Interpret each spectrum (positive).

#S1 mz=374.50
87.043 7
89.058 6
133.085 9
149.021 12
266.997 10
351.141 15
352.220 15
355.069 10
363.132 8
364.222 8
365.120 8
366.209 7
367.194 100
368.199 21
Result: Likely siloxane background ion. This scan alone may not settle the call. RT 6.8 min.

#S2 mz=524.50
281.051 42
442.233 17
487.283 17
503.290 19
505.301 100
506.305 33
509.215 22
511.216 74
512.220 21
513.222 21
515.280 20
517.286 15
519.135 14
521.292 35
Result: Likely siloxane background ion. This scan alone may not settle the call. RT 6.8 min.

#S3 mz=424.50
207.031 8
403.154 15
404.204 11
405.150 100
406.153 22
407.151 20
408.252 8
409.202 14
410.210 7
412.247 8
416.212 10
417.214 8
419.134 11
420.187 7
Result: Likely siloxane background ion. This scan alone may not settle the call. RT 6.8 min.

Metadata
Source: Homo sapiens
Acquired on: TripleTOF 5600+
Clinical group: NASH with hepatocellular carcinoma
Method: SWATH positive mode
Material: serum
Project: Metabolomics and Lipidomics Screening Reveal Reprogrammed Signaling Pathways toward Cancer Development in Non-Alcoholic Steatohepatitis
Tags: NASH, HCC, Cancer, Metabolomics
